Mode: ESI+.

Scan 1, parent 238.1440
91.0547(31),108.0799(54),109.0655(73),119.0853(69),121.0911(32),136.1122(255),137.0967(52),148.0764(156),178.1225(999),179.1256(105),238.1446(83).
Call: Ion C13H20NO3+, likely [M+H]+ of C13H19NO3; structure open. (p = 0.88). Elutes at 5.1 min.
Assigned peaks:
  m/z 238.1446 precursor
  m/z 178.1225 C11H16NO+ (loss of C2H4O2)
  m/z 148.0764 C9H10NO+ (loss of C4H10O2)
  m/z 137.0967 C9H13O+
  m/z 136.1122 C9H14N+
  m/z 119.0853 C9H11+
  m/z 109.0655 C7H9O+
  m/z 108.0799 C7H10N+

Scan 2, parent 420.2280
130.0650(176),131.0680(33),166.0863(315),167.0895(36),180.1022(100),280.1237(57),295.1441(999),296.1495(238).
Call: Ion formula probably C25H30N3O3+. (p = 0.61). Elutes at 5.2 min.
Assigned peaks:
  m/z 295.1441 C18H19N2O2+
  m/z 180.1022 C10H14NO2+
  m/z 166.0863 C9H12NO2+
  m/z 130.0650 C9H8N+

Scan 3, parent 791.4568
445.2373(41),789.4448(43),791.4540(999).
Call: Ion formula probably C41H68NaO13+. This ion alone may not settle the call. Elutes at 5.3 min.

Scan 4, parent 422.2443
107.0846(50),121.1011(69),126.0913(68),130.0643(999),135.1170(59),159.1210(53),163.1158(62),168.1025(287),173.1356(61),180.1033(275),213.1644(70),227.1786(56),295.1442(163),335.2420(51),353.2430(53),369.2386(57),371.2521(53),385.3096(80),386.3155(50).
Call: Ion C25H32N3O3+, likely [M+H]+ of C25H31N3O3; structure open. A better scan would help confirm this. (p = 0.83). Elutes at 5.3 min.
Assigned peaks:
  m/z 295.1442 C18H19N2O2+
  m/z 227.1786 C17H23+
  m/z 213.1644 C16H21+
  m/z 168.1025 C9H14NO2+
  m/z 135.1170 C10H15+
  m/z 130.0643 C9H8N+
  m/z 126.0913 C7H12NO+
  m/z 121.1011 C9H13+
  m/z 107.0846 C8H11+

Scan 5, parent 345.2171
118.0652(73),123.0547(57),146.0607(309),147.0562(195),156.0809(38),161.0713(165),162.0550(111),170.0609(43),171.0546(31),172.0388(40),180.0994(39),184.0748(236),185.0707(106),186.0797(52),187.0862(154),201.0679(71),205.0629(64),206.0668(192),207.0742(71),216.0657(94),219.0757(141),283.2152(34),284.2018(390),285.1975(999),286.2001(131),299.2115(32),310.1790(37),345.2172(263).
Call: Ion C20H29N2O3+, likely [M+H]+ of C20H28N2O3; structure open. (p = 0.84). Elutes at 5.5 min.
Assigned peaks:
  m/z 345.2172 precursor
  m/z 284.2018 C19H26NO+ (loss of CH3NO2)
  m/z 219.0757 C11H11N2O3+
  m/z 216.0657 C12H10NO3+
  m/z 187.0862 C11H11N2O+
  m/z 185.0707 C11H9N2O+
  m/z 172.0388 C10H6NO2+
  m/z 170.0609 C11H8NO+
  m/z 162.0550 C9H8NO2+
  m/z 161.0713 C9H9N2O+
  m/z 147.0562 C8H7N2O+
  m/z 146.0607 C9H8NO+
  m/z 123.0547 C6H7N2O+
  m/z 118.0652 C8H8N+

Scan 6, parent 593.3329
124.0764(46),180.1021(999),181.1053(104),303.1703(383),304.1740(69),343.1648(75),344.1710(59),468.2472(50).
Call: [M+H]+ of C33H44N4O6; best candidate, uncertain: Urobilinogen, CCC1=C(C)C(Cc2[nH]c(Cc3[nH]c(CC4NC(=O)C(C)=C4CC)c(C)c3CCC(=O)O)c(CCC(=O)O)c2C)NC1=O. (p = 0.65). Elutes at 5.5 min.
Assigned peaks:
  m/z 343.1648 C19H23N2O4+
  m/z 303.1703 C17H23N2O3+
  m/z 180.1021 C10H14NO2+
  m/z 124.0764 C7H10NO+
Ranked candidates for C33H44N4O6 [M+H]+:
  Urobilinogen, CCC1=C(C)C(Cc2[nH]c(Cc3[nH]c(CC4NC(=O)C(C)=C4CC)c(C)c3CCC(=O)O)c(CCC(=O)O)c2C)NC1=O (0.65)
  CCC1=C(C)C(Cc2[nH]c(Cc3[nH]c(CC4NC(=O)C(CC)=C4C)c(C)c3CCC(=O)O)c(CCC(=O)O)c2C)NC1=O (0.06)
  other (0.29)

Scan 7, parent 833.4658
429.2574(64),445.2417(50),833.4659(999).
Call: Ion formula probably C43H70NaO14+. A better scan would help confirm this. (p = 0.82). Elutes at 5.6 min.
Assigned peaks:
  m/z 833.4659 precursor
  m/z 445.2417 C20H38NaO9+
  m/z 429.2574 C33H33+

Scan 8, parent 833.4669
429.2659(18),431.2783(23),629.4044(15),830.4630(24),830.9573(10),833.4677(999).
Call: Ion formula probably C43H70NaO14+. Elutes at 5.6 min.

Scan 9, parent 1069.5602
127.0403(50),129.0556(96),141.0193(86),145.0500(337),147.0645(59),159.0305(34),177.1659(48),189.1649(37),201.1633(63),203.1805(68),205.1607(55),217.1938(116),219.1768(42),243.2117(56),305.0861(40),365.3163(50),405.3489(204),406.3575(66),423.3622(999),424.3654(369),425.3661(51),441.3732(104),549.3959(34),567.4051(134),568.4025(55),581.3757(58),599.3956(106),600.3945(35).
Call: [M+H]+ of C54H84O21; a weak lead is Soyasaponin bg, CC1=C(O)C(=O)CC(OC2CC(C)(C)CC3C4=CCC5C6(C)CCC(OC7OC(C(=O)O)C(O)C(O)C7OC7OC(CO)C(O)C(O)C7OC7OC(C)C(O)C(O)C7O)C(C)(CO)C6CCC5(C)C4(C)CCC23C)O1 or something close to it. Class: Prenol lipids. This ion alone may not settle the call. (p = 0.67). Elutes at 5.7 min.
Assigned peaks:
  m/z 599.3956 C36H55O7+
  m/z 441.3732 C30H49O2+
  m/z 423.3622 C30H47O+
  m/z 243.2117 C18H27+
  m/z 203.1805 C15H23+
  m/z 201.1633 C15H21+
  m/z 147.0645 C6H11O4+
  m/z 145.0500 C6H9O4+
  m/z 141.0193 C6H5O4+
  m/z 129.0556 C6H9O3+

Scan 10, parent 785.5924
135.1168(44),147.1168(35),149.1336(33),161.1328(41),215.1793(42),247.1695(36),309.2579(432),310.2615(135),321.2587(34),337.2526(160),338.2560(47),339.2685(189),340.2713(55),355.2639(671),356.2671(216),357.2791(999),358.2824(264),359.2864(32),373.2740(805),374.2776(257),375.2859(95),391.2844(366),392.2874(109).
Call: Ion formula probably C48H81O8+. (p = 0.58). Elutes at 5.8 min.
Assigned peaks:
  m/z 391.2844 C24H39O4+
  m/z 373.2740 C24H37O3+
  m/z 357.2791 C24H37O2+
  m/z 355.2639 C24H35O2+
  m/z 339.2685 C24H35O+
  m/z 337.2526 C24H33O+
  m/z 309.2579 C23H33+
  m/z 215.1793 C16H23+
  m/z 161.1328 C12H17+
  m/z 135.1168 C10H15+

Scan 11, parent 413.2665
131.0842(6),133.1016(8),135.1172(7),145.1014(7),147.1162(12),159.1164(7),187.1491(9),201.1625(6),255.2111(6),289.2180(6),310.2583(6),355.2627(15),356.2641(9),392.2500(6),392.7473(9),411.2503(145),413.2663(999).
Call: Composition C24H38NaO4+; not identified further. A better scan would help confirm this. Elutes at 5.9 min.

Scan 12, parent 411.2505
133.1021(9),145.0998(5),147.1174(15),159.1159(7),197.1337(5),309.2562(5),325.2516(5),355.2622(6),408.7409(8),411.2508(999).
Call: Ion formula probably C24H36NaO4+. (p = 0.79). Elutes at 5.9 min.
Assigned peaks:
  m/z 411.2508 precursor
  m/z 147.1174 C11H15+
  m/z 133.1021 C10H13+
Ranked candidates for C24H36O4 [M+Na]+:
  CC(=O)OC1CCC2(C)C(=CCC3C2CCC2(C)C(C(C)C(=O)O)CCC32)C1 (0.30)
  abietinol-18-succinic acid, CC(C)C1=CC2=CCC3C(C)(COC(=O)CCC(=O)O)CCCC3(C)C2CC1 (0.06)
  CCC1CCC2C3CC=C4CC(OC(=O)CC(=O)O)CCC4(C)C3CCC12C (0.04)
  other (0.60)

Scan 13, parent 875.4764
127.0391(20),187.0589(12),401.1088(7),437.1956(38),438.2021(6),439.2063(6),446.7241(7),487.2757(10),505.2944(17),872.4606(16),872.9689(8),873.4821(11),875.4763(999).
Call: Ion C45H72NaO15+, likely [M+Na]+ of C45H72O15; structure open. This ion alone may not settle the call. (p = 0.86). Elutes at 5.9 min.
Assigned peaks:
  m/z 875.4763 precursor
  m/z 505.2944 C30H42NaO5+
  m/z 487.2757 C21H43O12+
  m/z 439.2063 C33H27O+
  m/z 438.2021 C24H31NaO6+•
  m/z 437.1956 C26H29O6+
  m/z 401.1088 C17H21O11+
  m/z 127.0391 C6H7O3+

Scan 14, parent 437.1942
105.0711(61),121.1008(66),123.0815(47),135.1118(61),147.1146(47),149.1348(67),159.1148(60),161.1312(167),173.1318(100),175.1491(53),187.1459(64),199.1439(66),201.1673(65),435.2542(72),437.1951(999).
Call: Ion formula probably C24H30NaO6+. A better scan would help confirm this. Elutes at 6.0 min.

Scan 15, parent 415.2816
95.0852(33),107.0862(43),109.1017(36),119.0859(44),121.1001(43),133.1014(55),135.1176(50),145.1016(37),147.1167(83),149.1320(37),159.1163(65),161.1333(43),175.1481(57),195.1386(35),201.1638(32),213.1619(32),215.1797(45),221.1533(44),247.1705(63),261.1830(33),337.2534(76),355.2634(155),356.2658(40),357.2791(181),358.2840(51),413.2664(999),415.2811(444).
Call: Composition C24H40NaO4+; not identified further. Possibly formed in the source. Elutes at 6.2 min.

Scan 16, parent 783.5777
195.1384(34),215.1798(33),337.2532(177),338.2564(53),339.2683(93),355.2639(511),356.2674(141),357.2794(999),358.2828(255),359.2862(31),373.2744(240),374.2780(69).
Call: [M+H]+ of C48H78O8; a weak lead is CC(CCC(=O)O)C1CCC2C3C(O)CC4CC(OC(=O)CCC(C)C5CCC6C7C(O)CC8CC(O)CCC8(C)C7CC(O)C56C)CCC4(C)C3CCC12C or something close to it. (p = 0.52). Elutes at 6.2 min.
Assigned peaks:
  m/z 373.2744 C24H37O3+
  m/z 357.2794 C24H37O2+
  m/z 355.2639 C24H35O2+
  m/z 339.2683 C24H35O+
  m/z 337.2532 C24H33O+
Ranked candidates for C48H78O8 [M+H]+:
  CC(CCC(=O)O)C1CCC2C3C(O)CC4CC(OC(=O)CCC(C)C5CCC6C7C(O)CC8CC(O)CCC8(C)C7CC(O)C56C)CCC4(C)C3CCC12C (0.38)
  CC(CCC(=O)OC1CCC2(C)C(C1)CC(O)C1C2CC(O)C2(C)C(C(C)CCC(=O)O)CCC12)C1CCC2C3CCC4CC(O)CCC4(C)C3CC(O)C12C (0.10)
  CC(CCC(=O)OC1CCC2(C)C(C1)CC(O)C1C2CC(O)C2(C)C(C(C)CCC(=O)O)CCC12)C1CCC2C3C(O)CC4CC(O)CCC4(C)C3CCC12C (0.07)
  other (0.45)

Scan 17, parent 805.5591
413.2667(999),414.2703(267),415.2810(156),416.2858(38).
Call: [M+Na]+ of C48H78O8; a weak lead is CC(CCC(=O)O)C1CCC2C3C(O)CC4CC(OC(=O)CCC(C)C5CCC6C7C(O)CC8CC(O)CCC8(C)C7CC(O)C56C)CCC4(C)C3CCC12C or something close to it. This ion alone may not settle the call. (p = 0.51). Elutes at 6.2 min.
Assigned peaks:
  m/z 415.2810 C24H40NaO4+
  m/z 413.2667 C24H38NaO4+

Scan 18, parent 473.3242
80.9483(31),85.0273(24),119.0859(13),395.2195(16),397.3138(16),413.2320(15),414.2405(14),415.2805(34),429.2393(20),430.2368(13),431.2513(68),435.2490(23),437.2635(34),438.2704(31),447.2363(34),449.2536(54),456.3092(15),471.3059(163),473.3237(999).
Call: Ion C27H46NaO5+, likely [M+Na]+ of C27H46O5; structure open. Elutes at 6.2 min.

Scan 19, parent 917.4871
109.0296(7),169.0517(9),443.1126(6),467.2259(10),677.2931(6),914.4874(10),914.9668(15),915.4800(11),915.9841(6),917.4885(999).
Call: Ion formula probably C47H74NaO16+. A better scan would help confirm this. Elutes at 6.3 min.

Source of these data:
Sample origin: Acinonyx jubatus
Instrument: maXis
Treatment: diet change to new meat diet
Material: feces
Method: C18 positive ESI maXis
Time: DAY 17
Health: healthy
Dataset: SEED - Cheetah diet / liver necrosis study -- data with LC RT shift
